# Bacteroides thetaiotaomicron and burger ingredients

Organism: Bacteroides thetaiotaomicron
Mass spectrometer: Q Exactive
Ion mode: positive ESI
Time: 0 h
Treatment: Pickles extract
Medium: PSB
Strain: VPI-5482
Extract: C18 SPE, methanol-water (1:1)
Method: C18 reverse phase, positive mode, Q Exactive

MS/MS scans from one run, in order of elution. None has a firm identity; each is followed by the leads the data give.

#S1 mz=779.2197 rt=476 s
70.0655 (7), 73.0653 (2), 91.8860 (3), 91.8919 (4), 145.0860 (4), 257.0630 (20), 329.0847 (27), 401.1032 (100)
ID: Tentative composition C30H44NaO22+.
Assigned peaks: 145.0860: C7H13O3+; 257.0630: C9H14NaO7+; 329.0847: C12H18NaO9+; 401.1032: C24H17O6+

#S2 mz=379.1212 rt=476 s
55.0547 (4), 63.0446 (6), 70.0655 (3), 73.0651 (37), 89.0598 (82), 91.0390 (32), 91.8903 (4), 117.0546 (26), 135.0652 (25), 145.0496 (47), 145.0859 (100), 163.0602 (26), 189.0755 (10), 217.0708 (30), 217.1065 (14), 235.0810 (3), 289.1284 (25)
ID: Tentative formulas, best first: C13H24NaO11+, score 0.53; C19H23O6S+, score 0.42. If right, neutral C13H24O11, [M+Na]+. If C13H24NaO11+: assigned ions: 217.1065 C10H17O5+, 217.0708 C9H13O6+, 189.0755 C8H13O5+, 163.0602 C6H11O5+, 145.0859 C7H13O3+, 145.0496 C6H9O4+, 135.0652 C5H11O4+, 117.0546 C5H9O3+, 91.0390 C3H7O3+, 89.0598 C4H9O2+, 73.0651 C4H9O+, 63.0446 C2H7O2+, 55.0547 C4H7+. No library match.

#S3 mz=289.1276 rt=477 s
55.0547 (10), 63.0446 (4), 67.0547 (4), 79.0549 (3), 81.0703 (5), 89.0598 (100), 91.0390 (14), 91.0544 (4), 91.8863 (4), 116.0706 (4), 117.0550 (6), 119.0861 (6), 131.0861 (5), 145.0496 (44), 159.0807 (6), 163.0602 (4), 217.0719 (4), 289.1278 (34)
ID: Tentative composition C13H21O7+.
Assigned peaks: 55.0547: C4H7+; 63.0446: C2H7O2+; 81.0703: C6H9+; 89.0598: C4H9O2+; 91.0390: C3H7O3+; 117.0550: C5H9O3+; 119.0861: C9H11+; 131.0861: C10H11+; 145.0496: C6H9O4+; 159.0807: C11H11O+; 289.1278: C13H21O7+ precursor

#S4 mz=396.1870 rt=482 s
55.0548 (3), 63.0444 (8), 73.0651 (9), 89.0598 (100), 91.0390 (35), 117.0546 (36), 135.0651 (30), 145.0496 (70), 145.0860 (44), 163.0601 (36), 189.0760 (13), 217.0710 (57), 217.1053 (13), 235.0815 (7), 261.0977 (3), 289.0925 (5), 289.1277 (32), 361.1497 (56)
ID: Likely formula C16H26O10 ([M+NH4]+, ion C16H30NO10+). Class: Carboxylic acids and derivatives.
Assigned peaks: 63.0444: C2H7O2+; 73.0651: C4H9O+; 89.0598: C4H9O2+; 91.0390: C3H7O3+; 117.0546: C5H9O3+; 135.0651: C5H11O4+; 145.0496: C6H9O4+; 145.0860: C7H13O3+; 163.0601: C6H11O5+; 189.0760: C8H13O5+; 217.0710: C9H13O6+; 235.0815: C9H15O7+; 289.1277: C13H21O7+; 361.1497: C16H25O9+ (H2O + NH3 lost)
Structure candidates for C16H26O10 [M+NH4]+, most likely first: CC(O)C(=O)OC(C)C(=O)OC(C)C(=O)OC(C)C(=O)OC(C)C(C)O (in silico), p=0.18; something else, p=0.82

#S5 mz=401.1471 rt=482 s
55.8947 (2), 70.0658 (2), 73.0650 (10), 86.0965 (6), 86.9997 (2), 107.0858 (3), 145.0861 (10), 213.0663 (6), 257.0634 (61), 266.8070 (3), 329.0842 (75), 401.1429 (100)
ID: Fragments with one fitting formula: 145.0861 C7H13O3+, 86.0965 C5H12N+, 73.0650 C4H9O+. No formula scored well. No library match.

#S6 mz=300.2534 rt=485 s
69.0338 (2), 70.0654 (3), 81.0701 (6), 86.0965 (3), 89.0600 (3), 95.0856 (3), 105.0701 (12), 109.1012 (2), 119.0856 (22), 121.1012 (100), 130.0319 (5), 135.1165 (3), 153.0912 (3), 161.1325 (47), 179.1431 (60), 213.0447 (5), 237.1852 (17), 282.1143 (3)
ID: Likely formula C17H30O3 ([M+NH4]+, ion C17H34NO3+).
Assigned peaks: 81.0701: C6H9+; 105.0701: C8H9+; 119.0856: C9H11+; 121.1012: C9H13+; 161.1325: C12H17+; 237.1852: C15H25O2+ (C2H9NO lost)

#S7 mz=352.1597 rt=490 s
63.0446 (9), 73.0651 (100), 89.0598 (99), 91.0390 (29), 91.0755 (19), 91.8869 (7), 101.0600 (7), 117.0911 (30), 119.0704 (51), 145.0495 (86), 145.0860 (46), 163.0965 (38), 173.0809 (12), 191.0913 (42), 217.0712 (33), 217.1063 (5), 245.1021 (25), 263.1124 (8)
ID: Likely formula C14H22O9 ([M+NH4]+, ion C14H26NO9+). Class: Carboxylic acids and derivatives.
Assigned peaks: 63.0446: C2H7O2+; 73.0651: C4H9O+; 89.0598: C4H9O2+; 91.0390: C3H7O3+; 91.0755: C4H11O2+; 101.0600: C5H9O2+; 117.0911: C6H13O2+; 119.0704: C5H11O3+; 145.0495: C6H9O4+; 145.0860: C7H13O3+; 163.0965: C7H15O4+; 173.0809: C8H13O4+; 191.0913: C8H15O5+; 217.0712: C9H13O6+; 217.1063: C10H17O5+; 245.1021: C11H17O6+; 263.1124: C11H19O7+ (C3H7NO2 lost)
Structure candidates for C14H22O9 [M+NH4]+, most likely first: CCOC(=O)C(C)OC(=O)C(C)OC(=O)C(C)OC(=O)C(C)O, p=0.28; CCOC(C)C(=O)OC(C)C(=O)OC(C)C(=O)OC(C)C(=O)O (in silico), p=0.06; something else, p=0.66

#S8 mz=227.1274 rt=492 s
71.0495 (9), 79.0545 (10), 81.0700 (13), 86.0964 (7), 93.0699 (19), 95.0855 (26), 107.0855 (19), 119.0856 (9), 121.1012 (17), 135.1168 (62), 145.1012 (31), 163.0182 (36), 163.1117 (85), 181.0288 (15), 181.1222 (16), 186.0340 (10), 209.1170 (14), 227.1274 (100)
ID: Likely formula C12H18O4 ([M+H]+, ion C12H19O4+).
Assigned peaks: 71.0495: C4H7O+; 79.0545: C6H7+; 81.0700: C6H9+; 93.0699: C7H9+; 95.0855: C7H11+; 107.0855: C8H11+; 119.0856: C9H11+; 121.1012: C9H13+; 135.1168: C10H15+ (C2H4O4 lost); 145.1012: C11H13+ (CH6O4 lost); 163.1117: C11H15O+ (CH2O2 + H2O lost); 181.1222: C11H17O2+ (CH2O2 lost); 209.1170: C12H17O3+ (H2O lost); 227.1274: C12H19O4+ precursor

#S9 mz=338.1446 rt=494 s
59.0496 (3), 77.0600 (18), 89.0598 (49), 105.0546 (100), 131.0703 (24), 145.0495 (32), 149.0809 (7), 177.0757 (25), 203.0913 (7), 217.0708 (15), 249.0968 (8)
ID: Likely formula C13H20O9 ([M+NH4]+, ion C13H24NO9+).
Assigned peaks: 77.0600: C3H9O2+; 89.0598: C4H9O2+; 105.0546: C4H9O3+; 131.0703: C6H11O3+; 145.0495: C6H9O4+; 149.0809: C6H13O4+; 177.0757: C7H13O5+; 203.0913: C9H15O5+; 217.0708: C9H13O6+; 249.0968: C10H17O7+ (C3H7NO2 lost)
Structure candidates for C13H20O9 [M+NH4]+, most likely first: COC(C)C(=O)OC(C)C(=O)OC(C)C(=O)OC(C)C(=O)O, p=0.18; COC(=O)C(C)OC(=O)C(C)OC(=O)C(C)OC(=O)C(C)O (in silico), p=0.13; something else, p=0.69

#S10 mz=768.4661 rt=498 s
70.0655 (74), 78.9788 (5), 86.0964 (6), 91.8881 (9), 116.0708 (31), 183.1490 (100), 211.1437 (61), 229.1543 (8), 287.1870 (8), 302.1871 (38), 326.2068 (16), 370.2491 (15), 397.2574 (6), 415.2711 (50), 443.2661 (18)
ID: Fragments with one fitting formula: 116.0708 C5H10NO2+, 86.0964 C5H12N+, 70.0655 C4H8N+. Often a marker: 70.0655 (proline immonium); isomers are possible. No formula scored well. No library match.

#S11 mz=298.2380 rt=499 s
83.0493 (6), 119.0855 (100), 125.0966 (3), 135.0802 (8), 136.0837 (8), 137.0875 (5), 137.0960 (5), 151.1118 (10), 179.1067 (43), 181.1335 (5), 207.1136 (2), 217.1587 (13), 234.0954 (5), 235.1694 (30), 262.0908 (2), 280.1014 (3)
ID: Tentative composition C17H32NO3+. Another ion of the same compound would help confirm this.
Assigned peaks: 83.0493: C5H7O+; 119.0855: C9H11+; 135.0802: C9H11O+; 137.0960: C9H13O+; 151.1118: C10H15O+; 217.1587: C15H21O+ (C2H11NO2 lost); 235.1694: C15H23O2+ (C2H9NO lost)

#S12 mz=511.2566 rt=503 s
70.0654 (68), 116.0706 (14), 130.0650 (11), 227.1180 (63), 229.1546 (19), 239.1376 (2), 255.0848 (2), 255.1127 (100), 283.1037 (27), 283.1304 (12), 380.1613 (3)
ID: Fragments with one fitting formula: 130.0650 C9H8N+, 116.0706 C5H10NO2+, 70.0654 C4H8N+. Often a marker: 70.0654 (proline immonium); isomers are possible. No formula scored well. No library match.

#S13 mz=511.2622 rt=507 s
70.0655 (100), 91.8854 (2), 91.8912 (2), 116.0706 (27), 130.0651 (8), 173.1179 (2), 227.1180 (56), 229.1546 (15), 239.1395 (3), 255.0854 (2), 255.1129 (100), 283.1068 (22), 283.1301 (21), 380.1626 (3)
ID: Fragments with one fitting formula: 130.0651 C9H8N+, 116.0706 C5H10NO2+, 70.0655 C4H8N+. Often a marker: 70.0655 (proline immonium); isomers are possible. No formula scored well. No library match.

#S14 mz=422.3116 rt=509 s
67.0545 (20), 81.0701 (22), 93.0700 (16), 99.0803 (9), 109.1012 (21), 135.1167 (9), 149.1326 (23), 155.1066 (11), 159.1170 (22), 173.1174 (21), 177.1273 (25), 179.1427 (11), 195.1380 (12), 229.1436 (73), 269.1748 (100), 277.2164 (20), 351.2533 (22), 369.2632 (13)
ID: Tentative composition C21H44NO7+.
Assigned peaks: 67.0545: C5H7+; 81.0701: C6H9+; 93.0700: C7H9+; 99.0803: C6H11O+; 109.1012: C8H13+; 135.1167: C10H15+; 149.1326: C11H17+; 155.1066: C9H15O2+; 159.1170: C12H15+; 173.1174: C9H17O3+; 177.1273: C12H17O+; 179.1427: C12H19O+; 195.1380: C12H19O2+; 229.1436: C12H21O4+; 277.2164: C18H29O2+; 351.2533: C21H35O4+ (H9NO3 lost); 369.2632: C21H37O5+ (2 H2O + NH3 lost)

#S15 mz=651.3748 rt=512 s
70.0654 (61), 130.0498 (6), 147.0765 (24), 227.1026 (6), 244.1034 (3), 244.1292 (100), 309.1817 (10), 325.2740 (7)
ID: Fragments with one fitting formula: 147.0765 C5H11N2O3+, 130.0498 C5H8NO3+, 70.0654 C4H8N+. Often a marker: 70.0654 (proline immonium); isomers are possible. Tentative formulas, best first: C36H51N4O7+, score 0.12. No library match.

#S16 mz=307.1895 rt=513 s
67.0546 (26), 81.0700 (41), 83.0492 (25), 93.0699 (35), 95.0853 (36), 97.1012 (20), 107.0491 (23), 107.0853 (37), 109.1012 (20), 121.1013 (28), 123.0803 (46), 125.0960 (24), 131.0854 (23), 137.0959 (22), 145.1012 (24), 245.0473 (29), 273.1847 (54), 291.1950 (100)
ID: Ion formula C18H27O4+; adduct and structure open.
Assigned peaks: 67.0546: C5H7+; 81.0700: C6H9+; 83.0492: C5H7O+; 93.0699: C7H9+; 95.0853: C7H11+; 97.1012: C7H13+; 107.0491: C7H7O+; 107.0853: C8H11+; 109.1012: C8H13+; 121.1013: C9H13+; 123.0803: C8H11O+; 125.0960: C8H13O+; 131.0854: C10H11+; 137.0959: C9H13O+; 145.1012: C11H13+

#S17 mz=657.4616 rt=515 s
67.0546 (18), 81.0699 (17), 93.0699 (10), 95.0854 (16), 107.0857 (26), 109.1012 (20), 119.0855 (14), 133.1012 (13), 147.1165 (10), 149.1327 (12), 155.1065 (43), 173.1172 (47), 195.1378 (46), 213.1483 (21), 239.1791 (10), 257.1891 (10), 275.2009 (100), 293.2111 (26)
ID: Fragments with one fitting formula: 173.1172 C9H17O3+, 155.1065 C9H15O2+, 149.1327 C11H17+, 147.1165 C11H15+, 133.1012 C10H13+, 119.0855 C9H11+, 109.1012 C8H13+, 107.0857 C8H11+, 95.0854 C7H11+, 93.0699 C7H9+, 81.0699 C6H9+, 67.0546 C5H7+. Tentative formulas, best first: C42H61N2O4+, score 0.24. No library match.

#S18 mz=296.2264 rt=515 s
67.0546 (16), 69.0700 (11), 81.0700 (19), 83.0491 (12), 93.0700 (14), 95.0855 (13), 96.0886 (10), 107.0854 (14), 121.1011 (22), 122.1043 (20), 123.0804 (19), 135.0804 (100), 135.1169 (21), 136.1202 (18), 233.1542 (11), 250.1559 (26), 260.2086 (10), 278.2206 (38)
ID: Fragments with one fitting formula: 95.0855 C7H11+, 93.0700 C7H9+, 83.0491 C5H7O+, 81.0700 C6H9+, 69.0700 C5H9+, 67.0546 C5H7+. No formula scored well. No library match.

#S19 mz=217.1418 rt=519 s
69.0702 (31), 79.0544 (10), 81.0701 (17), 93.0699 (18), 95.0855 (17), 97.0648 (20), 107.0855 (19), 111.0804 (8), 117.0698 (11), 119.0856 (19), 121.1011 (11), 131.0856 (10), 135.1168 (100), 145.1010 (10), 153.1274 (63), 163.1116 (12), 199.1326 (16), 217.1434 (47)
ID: Fragments with one fitting formula: 153.1274 C10H17O+, 111.0804 C7H11O+, 97.0648 C6H9O+, 95.0855 C7H11+, 81.0701 C6H9+, 69.0702 C5H9+. No formula scored well. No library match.

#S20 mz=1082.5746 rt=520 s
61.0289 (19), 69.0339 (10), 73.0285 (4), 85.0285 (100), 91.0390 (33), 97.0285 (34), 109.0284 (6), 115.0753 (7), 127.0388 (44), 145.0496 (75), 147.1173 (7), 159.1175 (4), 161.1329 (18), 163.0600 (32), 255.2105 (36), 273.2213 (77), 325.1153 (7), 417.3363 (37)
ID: Tentatively CC1CCC2(OC1)OC1CC3C4CCC5CC(OC6OC(CO)C(OC7OC(COC8OC(CO)C(O)C(O)C8O)C(O)C(O)C7OC7OC(CO)C(O)C(O)C7O)C(O)C6O)CCC5(C)C4CCC3(C)C1C2C or a related isomer (C51H84O23, [M+NH4]+). Class: Steroids and steroid derivatives.
Assigned peaks: 61.0289: C2H5O2+; 69.0339: C4H5O+; 85.0285: C4H5O2+; 91.0390: C3H7O3+; 97.0285: C5H5O2+; 109.0284: C6H5O2+; 115.0753: C6H11O2+; 127.0388: C6H7O3+; 145.0496: C6H9O4+; 147.1173: C11H15+; 161.1329: C12H17+; 163.0600: C6H11O5+; 255.2105: C19H27+; 273.2213: C19H29O+; 417.3363: C27H45O3+

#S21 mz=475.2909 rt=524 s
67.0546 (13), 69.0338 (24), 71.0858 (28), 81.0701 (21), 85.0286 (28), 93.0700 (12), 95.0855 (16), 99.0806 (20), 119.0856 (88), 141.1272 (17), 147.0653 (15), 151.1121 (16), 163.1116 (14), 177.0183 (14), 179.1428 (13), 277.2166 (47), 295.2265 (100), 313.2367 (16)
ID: Tentative composition C24H43O9+.
Assigned peaks: 67.0546: C5H7+; 69.0338: C4H5O+; 71.0858: C5H11+; 81.0701: C6H9+; 85.0286: C4H5O2+; 93.0700: C7H9+; 95.0855: C7H11+; 99.0806: C6H11O+; 119.0856: C9H11+; 141.1272: C9H17O+; 147.0653: C6H11O4+; 151.1121: C10H15O+; 163.1116: C11H15O+; 177.0183: C9H5O4+; 179.1428: C12H19O+; 277.2166: C18H29O2+; 295.2265: C18H31O3+; 313.2367: C18H33O4+

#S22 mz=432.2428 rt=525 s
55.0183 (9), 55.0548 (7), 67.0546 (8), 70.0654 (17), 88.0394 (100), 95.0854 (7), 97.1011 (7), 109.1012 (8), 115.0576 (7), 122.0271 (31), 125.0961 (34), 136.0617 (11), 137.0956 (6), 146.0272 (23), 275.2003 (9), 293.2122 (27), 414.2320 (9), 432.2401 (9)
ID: Tentative composition C21H38NO6S+.
Assigned peaks: 55.0183: C3H3O+; 55.0548: C4H7+; 67.0546: C5H7+; 70.0654: C4H8N+; 88.0394: C3H6NO2+; 95.0854: C7H11+; 97.1011: C7H13+; 109.1012: C8H13+; 115.0576: C6H11S+; 122.0271: C3H8NO2S+; 125.0961: C8H13O+; 137.0956: C9H13O+; 146.0272: C5H8NO2S+; 275.2003: C18H27O2+; 293.2122: C18H29O3+; 414.2320: C21H36NO5S+ (H2O lost); 432.2401: C21H38NO6S+ precursor

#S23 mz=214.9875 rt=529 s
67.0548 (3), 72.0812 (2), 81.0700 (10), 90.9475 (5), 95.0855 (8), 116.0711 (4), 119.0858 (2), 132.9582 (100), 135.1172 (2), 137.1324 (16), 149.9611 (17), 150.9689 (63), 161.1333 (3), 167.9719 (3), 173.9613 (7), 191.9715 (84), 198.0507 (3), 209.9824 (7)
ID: Reads as inorganic or metal-containing ion.

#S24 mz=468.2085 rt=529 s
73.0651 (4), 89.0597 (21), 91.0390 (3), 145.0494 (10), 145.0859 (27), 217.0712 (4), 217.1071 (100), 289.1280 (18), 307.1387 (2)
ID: Tentative formulas, best first: C19H34NO12+, score 0.55. If right, neutral C19H30O12, [M+NH4]+. If C19H34NO12+: peaks explained: 289.1280 C13H21O7+, 217.1071 C10H17O5+, 145.0859 C7H13O3+, 145.0494 C6H9O4+, 89.0597 C4H9O2+, 73.0651 C4H9O+. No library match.

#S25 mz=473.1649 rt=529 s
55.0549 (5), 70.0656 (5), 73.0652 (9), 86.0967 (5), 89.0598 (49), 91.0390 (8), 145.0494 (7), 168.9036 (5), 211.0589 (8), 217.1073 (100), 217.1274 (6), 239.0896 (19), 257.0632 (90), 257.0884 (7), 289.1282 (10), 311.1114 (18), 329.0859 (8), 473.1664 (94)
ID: Precursor loses C6H10O5 to 311.1114. Fragments with one fitting formula: 145.0494 C6H9O4+, 91.0390 C3H7O3+, 89.0598 C4H9O2+, 73.0652 C4H9O+, 70.0656 C4H8N+. Often a marker: 89.0598 (polyethylene glycol unit); isomers are possible. No formula scored well. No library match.
